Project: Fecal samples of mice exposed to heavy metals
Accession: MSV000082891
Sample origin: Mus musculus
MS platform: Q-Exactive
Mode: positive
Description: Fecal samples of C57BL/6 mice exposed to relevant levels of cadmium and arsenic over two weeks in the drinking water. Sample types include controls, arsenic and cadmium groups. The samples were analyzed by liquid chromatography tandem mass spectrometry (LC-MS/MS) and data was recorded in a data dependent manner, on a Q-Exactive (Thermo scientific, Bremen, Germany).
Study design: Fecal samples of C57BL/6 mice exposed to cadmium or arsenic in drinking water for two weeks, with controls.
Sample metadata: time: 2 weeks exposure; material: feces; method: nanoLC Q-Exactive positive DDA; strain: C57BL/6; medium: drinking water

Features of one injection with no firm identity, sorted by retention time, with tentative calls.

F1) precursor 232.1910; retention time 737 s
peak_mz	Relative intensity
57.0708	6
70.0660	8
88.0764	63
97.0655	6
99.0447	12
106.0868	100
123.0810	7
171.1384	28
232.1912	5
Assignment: Likely N,N-bis(2-hydroxyethyl)octanamide, CCCCCCCC(=O)N(CCO)CCO (C12H25NO3, [M+H]+). Likely class: Fatty Acyls. Estimated probability 0.77.
Peak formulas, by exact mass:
  57.0708 C4H9+
  70.0660 C4H8N+
  88.0764 C4H10NO+
  97.0655 C6H9O+
  99.0447 C5H7O2+
  106.0868 C4H12NO2+
  123.0810 C8H11O+
  171.1384 C10H19O2+ (loss of C2H7NO)
  232.1912 C12H26NO3+ (precursor)
Candidates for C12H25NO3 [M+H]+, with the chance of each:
  N,N-bis(2-hydroxyethyl)octanamide, CCCCCCCC(=O)N(CCO)CCO, p=77%
  not listed, p=23%

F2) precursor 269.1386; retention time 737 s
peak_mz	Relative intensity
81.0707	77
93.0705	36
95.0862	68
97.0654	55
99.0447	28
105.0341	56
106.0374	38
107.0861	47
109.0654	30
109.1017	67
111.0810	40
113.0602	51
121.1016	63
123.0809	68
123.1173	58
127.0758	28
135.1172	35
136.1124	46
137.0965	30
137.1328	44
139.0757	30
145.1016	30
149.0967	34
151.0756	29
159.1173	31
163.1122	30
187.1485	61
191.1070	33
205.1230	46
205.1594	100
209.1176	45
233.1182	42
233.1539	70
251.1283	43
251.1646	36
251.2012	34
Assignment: Composition C14H21O5+; not identified further. Estimated probability 0.99.
Peak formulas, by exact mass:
  81.0707 C6H9+
  93.0705 C7H9+
  95.0862 C7H11+
  97.0654 C6H9O+
  99.0447 C5H7O2+
  105.0341 C7H5O+
  107.0861 C8H11+
  109.0654 C7H9O+
  109.1017 C8H13+
  111.0810 C7H11O+
  113.0602 C6H9O2+
  121.1016 C9H13+
  123.0809 C8H11O+
  123.1173 C9H15+
  127.0758 C7H11O2+
  135.1172 C10H15+
  137.0965 C9H13O+
  137.1328 C10H17+
  139.0757 C8H11O2+
  145.1016 C11H13+
  149.0967 C10H13O+
  151.0756 C9H11O2+
  159.1173 C12H15+
  163.1122 C11H15O+
  191.1070 C12H15O2+ (loss of C2H6O3)
  205.1230 C13H17O2+ (loss of CH2O2 + H2O)
  209.1176 C12H17O3+ (loss of C2H4O2)
  233.1182 C14H17O3+ (loss of 2 H2O)
  251.1283 C14H19O4+ (loss of H2O)

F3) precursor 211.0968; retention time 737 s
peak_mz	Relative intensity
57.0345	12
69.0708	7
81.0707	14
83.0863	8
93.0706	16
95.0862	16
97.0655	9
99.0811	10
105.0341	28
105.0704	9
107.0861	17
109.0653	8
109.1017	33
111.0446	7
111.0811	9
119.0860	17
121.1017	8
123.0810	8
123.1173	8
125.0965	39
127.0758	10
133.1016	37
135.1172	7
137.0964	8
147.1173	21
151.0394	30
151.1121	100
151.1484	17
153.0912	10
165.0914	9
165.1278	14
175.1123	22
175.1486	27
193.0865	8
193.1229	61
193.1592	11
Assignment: C11H15O4+; most likely C11H14O4 as [M+H]+. No structure assigned. Estimated probability 0.87.
Peak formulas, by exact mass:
  57.0345 C3H5O+
  69.0708 C5H9+
  81.0707 C6H9+
  83.0863 C6H11+
  93.0706 C7H9+
  95.0862 C7H11+
  97.0655 C6H9O+
  99.0811 C6H11O+
  105.0341 C7H5O+
  105.0704 C8H9+
  107.0861 C8H11+
  109.0653 C7H9O+
  109.1017 C8H13+
  111.0446 C6H7O2+
  111.0811 C7H11O+
  119.0860 C9H11+ (loss of C2H4O4)
  121.1017 C9H13+ (loss of C2H2O4)
  123.0810 C8H11O+ (loss of C3H4O3)
  123.1173 C9H15+ (loss of C2O4)
  125.0965 C8H13O+ (loss of C3H2O3)
  127.0758 C7H11O2+ (loss of C4H4O2)
  133.1016 C10H13+ (loss of CH2O4)
  137.0964 C9H13O+ (loss of C2H2O3)
  151.0394 C8H7O3+ (loss of C3H8O)
  153.0912 C9H13O2+ (loss of C2H2O2)
  165.0914 C10H13O2+ (loss of CH2O2)
  193.0865 C11H13O3+ (loss of H2O)

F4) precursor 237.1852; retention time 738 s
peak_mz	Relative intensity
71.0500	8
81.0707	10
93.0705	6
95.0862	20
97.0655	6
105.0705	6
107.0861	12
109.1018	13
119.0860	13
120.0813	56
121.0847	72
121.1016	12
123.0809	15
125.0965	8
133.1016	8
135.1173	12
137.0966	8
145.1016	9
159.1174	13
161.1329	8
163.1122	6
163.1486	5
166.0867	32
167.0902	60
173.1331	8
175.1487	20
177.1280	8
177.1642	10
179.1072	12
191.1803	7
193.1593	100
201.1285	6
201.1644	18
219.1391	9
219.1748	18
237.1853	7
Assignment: Mass differences fit H2O to 219.1748, 2 H2O to 201.1644. Low-mass fragments fit 163.1486 C12H19+, 161.1329 C12H17+, 135.1173 C10H15+, 133.1016 C10H13+, 121.1016 C9H13+, 119.0860 C9H11+, 109.1018 C8H13+, 107.0861 C8H11+, 105.0705 C8H9+, 97.0655 C6H9O+, 95.0862 C7H11+, 93.0705 C7H9+, 81.0707 C6H9+, 71.0500 C4H7O+.

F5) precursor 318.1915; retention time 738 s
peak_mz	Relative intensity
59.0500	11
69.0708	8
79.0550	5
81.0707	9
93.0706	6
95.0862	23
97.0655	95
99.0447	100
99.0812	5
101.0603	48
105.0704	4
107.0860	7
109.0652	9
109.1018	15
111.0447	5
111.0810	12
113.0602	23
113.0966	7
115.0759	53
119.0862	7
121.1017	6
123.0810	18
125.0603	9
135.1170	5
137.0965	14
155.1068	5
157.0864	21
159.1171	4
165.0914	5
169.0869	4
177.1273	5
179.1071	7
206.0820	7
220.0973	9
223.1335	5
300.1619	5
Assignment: C15H28NO6+; most likely C15H24O6 as [M+NH4]+. No structure assigned. Estimated probability 0.88.
Peak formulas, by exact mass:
  59.0500 C3H7O+
  69.0708 C5H9+
  79.0550 C6H7+
  81.0707 C6H9+
  93.0706 C7H9+
  95.0862 C7H11+
  97.0655 C6H9O+
  99.0447 C5H7O2+
  99.0812 C6H11O+
  101.0603 C5H9O2+
  105.0704 C8H9+
  107.0860 C8H11+
  109.0652 C7H9O+
  109.1018 C8H13+
  111.0447 C6H7O2+
  111.0810 C7H11O+
  113.0602 C6H9O2+
  113.0966 C7H13O+
  115.0759 C6H11O2+
  119.0862 C9H11+
  121.1017 C9H13+
  123.0810 C8H11O+
  125.0603 C7H9O2+
  135.1170 C10H15+
  137.0965 C9H13O+
  155.1068 C9H15O2+
  157.0864 C8H13O3+
  159.1171 C12H15+
  165.0914 C10H13O2+
  169.0869 C9H13O3+
  177.1273 C12H17O+
  220.0973 C12H14NO3+ (loss of C3H14O3)
  223.1335 C13H19O3+ (loss of C2H9NO3)
Candidates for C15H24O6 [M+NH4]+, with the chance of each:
  CC=COC1C(C2COC(C)(C)O2)OC2OC(C)(C)OC21, p=11%
  not listed, p=89%

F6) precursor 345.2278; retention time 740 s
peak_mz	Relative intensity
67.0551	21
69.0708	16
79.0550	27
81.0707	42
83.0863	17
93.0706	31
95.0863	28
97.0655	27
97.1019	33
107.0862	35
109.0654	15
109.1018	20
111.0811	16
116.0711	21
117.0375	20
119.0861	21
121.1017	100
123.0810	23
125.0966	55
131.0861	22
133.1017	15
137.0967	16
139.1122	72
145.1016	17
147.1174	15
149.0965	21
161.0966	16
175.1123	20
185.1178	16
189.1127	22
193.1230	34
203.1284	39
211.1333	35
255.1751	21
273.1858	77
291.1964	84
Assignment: Mass differences fit 3 H2O to 291.1964. Low-mass fragments fit 145.1016 C11H13+, 133.1017 C10H13+, 131.0861 C10H11+, 123.0810 C8H11O+, 121.1017 C9H13+, 119.0861 C9H11+, 116.0711 C5H10NO2+, 111.0811 C7H11O+, 109.1018 C8H13+, 109.0654 C7H9O+, 107.0862 C8H11+, 97.1019 C7H13+, 97.0655 C6H9O+, 95.0863 C7H11+, 93.0706 C7H9+, 83.0863 C6H11+, 81.0707 C6H9+, 79.0550 C6H7+, 69.0708 C5H9+, 67.0551 C5H7+.

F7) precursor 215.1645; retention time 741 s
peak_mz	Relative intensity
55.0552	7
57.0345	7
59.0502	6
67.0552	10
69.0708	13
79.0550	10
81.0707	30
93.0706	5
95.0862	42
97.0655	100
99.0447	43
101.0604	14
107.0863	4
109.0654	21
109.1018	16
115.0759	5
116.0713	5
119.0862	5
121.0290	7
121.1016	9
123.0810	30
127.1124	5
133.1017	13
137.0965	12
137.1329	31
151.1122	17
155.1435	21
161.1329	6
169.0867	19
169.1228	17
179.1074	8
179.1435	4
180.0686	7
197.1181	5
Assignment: C12H23O3+; most likely C12H22O3 as [M+H]+. No structure assigned. A better scan would help confirm this. Estimated probability 0.91.
Peak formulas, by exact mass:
  55.0552 C4H7+
  57.0345 C3H5O+
  59.0502 C3H7O+
  67.0552 C5H7+
  69.0708 C5H9+
  79.0550 C6H7+
  81.0707 C6H9+
  93.0706 C7H9+
  95.0862 C7H11+
  97.0655 C6H9O+
  99.0447 C5H7O2+
  101.0604 C5H9O2+
  107.0863 C8H11+
  109.0654 C7H9O+
  109.1018 C8H13+
  115.0759 C6H11O2+
  119.0862 C9H11+ (loss of C3H12O3)
  121.1016 C9H13+ (loss of C3H10O3)
  127.1124 C8H15O+ (loss of C4H8O2)
  133.1017 C10H13+ (loss of C2H10O3)
  137.0965 C9H13O+ (loss of C3H10O2)
  137.1329 C10H17+ (loss of C2H6O3)
  151.1122 C10H15O+ (loss of C2H8O2)
  155.1435 C10H19O+ (loss of C2H4O2)
  161.1329 C12H17+ (loss of 3 H2O)
  169.1228 C10H17O2+ (loss of C2H6O)
  179.1435 C12H19O+ (loss of 2 H2O)

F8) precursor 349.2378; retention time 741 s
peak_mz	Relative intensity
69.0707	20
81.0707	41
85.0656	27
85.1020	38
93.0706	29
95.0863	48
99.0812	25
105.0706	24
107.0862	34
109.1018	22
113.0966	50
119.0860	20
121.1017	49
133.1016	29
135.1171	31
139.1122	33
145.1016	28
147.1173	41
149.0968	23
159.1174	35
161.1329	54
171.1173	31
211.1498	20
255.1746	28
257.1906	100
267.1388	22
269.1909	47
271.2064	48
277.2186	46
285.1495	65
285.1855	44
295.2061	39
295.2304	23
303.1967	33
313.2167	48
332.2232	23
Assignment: C21H33O4+; most likely C21H32O4 as [M+H]+. No structure assigned. Estimated probability 0.74.
Peak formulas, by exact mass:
  69.0707 C5H9+
  81.0707 C6H9+
  85.0656 C5H9O+
  85.1020 C6H13+
  93.0706 C7H9+
  95.0863 C7H11+
  99.0812 C6H11O+
  105.0706 C8H9+
  107.0862 C8H11+
  109.1018 C8H13+
  113.0966 C7H13O+
  119.0860 C9H11+
  121.1017 C9H13+
  133.1016 C10H13+
  135.1171 C10H15+
  139.1122 C9H15O+
  145.1016 C11H13+
  147.1173 C11H15+
  149.0968 C10H13O+
  159.1174 C12H15+
  161.1329 C12H17+
  171.1173 C13H15+
  255.1746 C18H23O+ (loss of C3H10O3)
  257.1906 C18H25O+ (loss of C3H8O3)
  269.1909 C19H25O+ (loss of C2H8O3)
  271.2064 C19H27O+ (loss of C2H6O3)
  277.2186 C18H29O2+ (loss of C3H4O2)
  285.1855 C19H25O2+ (loss of C2H8O2)
  295.2061 C21H27O+ (loss of 3 H2O)
  303.1967 C19H27O3+ (loss of C2H6O)
  313.2167 C21H29O2+ (loss of 2 H2O)
Candidates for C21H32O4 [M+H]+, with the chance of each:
  Alfadolone, CC12CC(=O)C3C(CCC4CC(O)CCC43C)C1CCC2C(=O)CO, p=26%
  CC(=O)C1(O)CCC2C3CCC4CC(O)CCC4(C)C3C(=O)CC21C, p=15%
  CC(=O)OC1(O)CCC2(C)C(CCC3C4CCC(=O)C4(C)CCC32)C1, p=4%
  not listed, p=55%

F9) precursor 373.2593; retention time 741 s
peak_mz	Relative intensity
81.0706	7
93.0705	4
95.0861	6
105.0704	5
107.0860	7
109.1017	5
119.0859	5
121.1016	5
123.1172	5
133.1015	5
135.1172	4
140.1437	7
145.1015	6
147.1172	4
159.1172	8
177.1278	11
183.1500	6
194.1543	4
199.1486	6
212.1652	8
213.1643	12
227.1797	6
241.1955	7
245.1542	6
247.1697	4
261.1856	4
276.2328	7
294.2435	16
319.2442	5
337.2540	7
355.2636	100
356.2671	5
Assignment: Ion formula probably C20H37O6+. A better scan would help confirm this. Some main peaks are unassigned, so the spectrum may be mixed.

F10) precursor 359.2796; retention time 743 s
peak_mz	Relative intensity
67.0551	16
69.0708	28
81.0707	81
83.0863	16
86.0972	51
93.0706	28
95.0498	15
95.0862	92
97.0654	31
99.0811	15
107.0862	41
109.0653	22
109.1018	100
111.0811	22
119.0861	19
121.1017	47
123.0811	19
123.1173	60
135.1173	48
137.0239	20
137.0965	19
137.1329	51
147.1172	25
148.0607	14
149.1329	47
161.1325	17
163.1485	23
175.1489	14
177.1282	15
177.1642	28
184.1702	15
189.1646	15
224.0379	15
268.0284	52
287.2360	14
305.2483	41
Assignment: Mass differences fit 3 H2O to 305.2483. Low-mass fragments fit 149.1329 C11H17+, 147.1172 C11H15+, 137.1329 C10H17+, 135.1173 C10H15+, 123.1173 C9H15+, 123.0811 C8H11O+, 121.1017 C9H13+, 119.0861 C9H11+, 111.0811 C7H11O+, 109.1018 C8H13+, 109.0653 C7H9O+, 107.0862 C8H11+, 99.0811 C6H11O+, 97.0654 C6H9O+, 95.0862 C7H11+, 95.0498 C6H7O+, 93.0706 C7H9+, 86.0972 C5H12N+, 83.0863 C6H11+, 81.0707 C6H9+, 69.0708 C5H9+, 67.0551 C5H7+.

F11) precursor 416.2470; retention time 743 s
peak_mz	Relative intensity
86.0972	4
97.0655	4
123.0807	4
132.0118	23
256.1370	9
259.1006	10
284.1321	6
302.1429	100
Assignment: Candidate ion formulas, none certain: C21H38NO5S+ 0.80. The first would be C21H37NO5S as [M+H]+. If C21H38NO5S+: peaks explained: 302.1429 C14H24NO4S+, 284.1321 C14H22NO3S+, 259.1006 C12H19O4S+, 256.1370 C13H22NO2S+, 132.0118 C4H6NO2S+, 123.0807 C8H11O+, 97.0655 C6H9O+, 86.0972 C5H12N+.

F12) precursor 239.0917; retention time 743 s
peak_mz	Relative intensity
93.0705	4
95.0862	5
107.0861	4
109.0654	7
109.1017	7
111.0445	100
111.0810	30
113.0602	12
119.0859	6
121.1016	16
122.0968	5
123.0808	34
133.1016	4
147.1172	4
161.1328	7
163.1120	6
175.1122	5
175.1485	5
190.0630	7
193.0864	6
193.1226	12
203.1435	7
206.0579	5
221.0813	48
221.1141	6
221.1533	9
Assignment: Tentatively 3,4,5-Trimethoxycinnamic acid, COc1cc(C=CC(=O)O)cc(OC)c1OC or a related isomer (C12H14O5, [M+H]+). Estimated probability 0.63.
Peak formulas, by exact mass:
  93.0705 C7H9+
  95.0862 C7H11+
  107.0861 C8H11+
  109.0654 C7H9O+
  109.1017 C8H13+
  111.0445 C6H7O2+
  111.0810 C7H11O+
  113.0602 C6H9O2+
  119.0859 C9H11+
  121.1016 C9H13+
  123.0808 C8H11O+
  133.1016 C10H13+
  193.0864 C11H13O3+ (loss of CH2O2)
  221.0813 C12H13O4+ (loss of H2O)
Candidates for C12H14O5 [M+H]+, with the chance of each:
  3,4,5-Trimethoxycinnamic acid, COc1cc(C=CC(=O)O)cc(OC)c1OC, p=19%
  not listed, p=81%

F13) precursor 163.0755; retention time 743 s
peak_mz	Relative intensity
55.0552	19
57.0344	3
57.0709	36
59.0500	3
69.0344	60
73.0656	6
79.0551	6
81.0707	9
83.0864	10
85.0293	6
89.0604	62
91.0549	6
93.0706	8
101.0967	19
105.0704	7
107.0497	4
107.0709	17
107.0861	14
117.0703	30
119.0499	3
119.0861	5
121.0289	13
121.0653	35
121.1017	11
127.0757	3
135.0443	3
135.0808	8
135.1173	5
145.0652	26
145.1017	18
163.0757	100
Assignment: Composition C10H11O2+; not identified further. Estimated probability 1.00.
Peak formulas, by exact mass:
  55.0552 C4H7+
  57.0344 C3H5O+
  59.0500 C3H7O+
  69.0344 C4H5O+ (loss of C6H6O)
  79.0551 C6H7+ (loss of C4H4O2)
  81.0707 C6H9+ (loss of C4H2O2)
  85.0293 C4H5O2+ (loss of C6H6)
  91.0549 C7H7+ (loss of C3H4O2)
  93.0706 C7H9+ (loss of C3H2O2)
  105.0704 C8H9+ (loss of C2H2O2)
  107.0497 C7H7O+ (loss of C3H4O)
  107.0861 C8H11+ (loss of C2O2)
  117.0703 C9H9+ (loss of CH2O2)
  119.0499 C8H7O+ (loss of C2H4O)
  119.0861 C9H11+ (loss of CO2)
  121.0289 C7H5O2+ (loss of C3H6)
  121.0653 C8H9O+ (loss of C2H2O)
  135.0443 C8H7O2+ (loss of C2H4)
  135.0808 C9H11O+ (loss of CO)
  145.0652 C10H9O+ (loss of H2O)
  163.0757 C10H11O2+ (precursor)

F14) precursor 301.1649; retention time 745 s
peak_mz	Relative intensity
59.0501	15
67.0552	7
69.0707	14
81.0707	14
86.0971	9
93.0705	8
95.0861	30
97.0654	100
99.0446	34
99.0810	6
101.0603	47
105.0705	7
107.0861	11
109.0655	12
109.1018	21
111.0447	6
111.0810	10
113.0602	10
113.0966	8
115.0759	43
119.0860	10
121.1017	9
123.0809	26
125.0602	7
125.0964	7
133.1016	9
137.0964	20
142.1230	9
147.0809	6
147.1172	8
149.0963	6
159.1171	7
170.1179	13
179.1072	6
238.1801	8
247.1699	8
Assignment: Ion formula probably C15H25O6+. Estimated probability 0.77.
Peak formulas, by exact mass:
  59.0501 C3H7O+
  67.0552 C5H7+
  69.0707 C5H9+
  81.0707 C6H9+
  93.0705 C7H9+
  95.0861 C7H11+
  97.0654 C6H9O+
  99.0446 C5H7O2+
  99.0810 C6H11O+
  101.0603 C5H9O2+
  105.0705 C8H9+
  107.0861 C8H11+
  109.0655 C7H9O+
  109.1018 C8H13+
  111.0447 C6H7O2+
  111.0810 C7H11O+
  113.0602 C6H9O2+
  113.0966 C7H13O+
  115.0759 C6H11O2+
  119.0860 C9H11+
  121.1017 C9H13+
  123.0809 C8H11O+
  125.0602 C7H9O2+
  125.0964 C8H13O+
  133.1016 C10H13+
  137.0964 C9H13O+
  147.0809 C10H11O+
  147.1172 C11H15+
  149.0963 C10H13O+
  159.1171 C12H15+
  179.1072 C11H15O2+

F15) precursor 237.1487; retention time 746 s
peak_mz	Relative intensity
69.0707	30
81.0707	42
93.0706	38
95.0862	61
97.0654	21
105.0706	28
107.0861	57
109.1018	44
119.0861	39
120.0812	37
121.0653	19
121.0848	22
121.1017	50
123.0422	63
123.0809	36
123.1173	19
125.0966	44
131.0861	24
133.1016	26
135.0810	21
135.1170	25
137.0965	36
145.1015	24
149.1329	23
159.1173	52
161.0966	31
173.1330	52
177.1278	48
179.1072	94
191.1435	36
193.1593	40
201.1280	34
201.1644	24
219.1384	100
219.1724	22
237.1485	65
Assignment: Mass differences fit H2O to 219.1384, CO2 to 193.1593, C2H4O2 to 177.1278, CH2O2 + H2O to 173.1330. Low-mass fragments fit 173.1330 C13H17+, 159.1173 C12H15+, 149.1329 C11H17+, 145.1015 C11H13+, 135.1170 C10H15+, 133.1016 C10H13+, 131.0861 C10H11+, 123.1173 C9H15+, 121.1017 C9H13+, 119.0861 C9H11+, 109.1018 C8H13+, 107.0861 C8H11+, 105.0706 C8H9+, 97.0654 C6H9O+, 95.0862 C7H11+, 93.0706 C7H9+, 81.0707 C6H9+, 69.0707 C5H9+.

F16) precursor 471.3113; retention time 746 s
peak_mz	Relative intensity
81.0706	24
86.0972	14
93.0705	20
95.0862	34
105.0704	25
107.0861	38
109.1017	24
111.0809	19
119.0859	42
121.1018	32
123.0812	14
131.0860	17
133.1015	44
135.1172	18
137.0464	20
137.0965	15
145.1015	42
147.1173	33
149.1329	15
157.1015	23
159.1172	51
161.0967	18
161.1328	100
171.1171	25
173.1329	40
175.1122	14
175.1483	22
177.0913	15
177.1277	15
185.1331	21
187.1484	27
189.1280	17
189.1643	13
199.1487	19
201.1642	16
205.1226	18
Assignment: Low-mass fragments fit 173.1329 C13H17+, 171.1171 C13H15+, 161.1328 C12H17+, 159.1172 C12H15+, 157.1015 C12H13+, 149.1329 C11H17+, 147.1173 C11H15+, 145.1015 C11H13+, 135.1172 C10H15+, 133.1015 C10H13+, 131.0860 C10H11+, 123.0812 C8H11O+, 121.1018 C9H13+, 119.0859 C9H11+, 109.1017 C8H13+, 107.0861 C8H11+, 105.0704 C8H9+, 95.0862 C7H11+, 93.0705 C7H9+, 86.0972 C5H12N+, 81.0706 C6H9+.
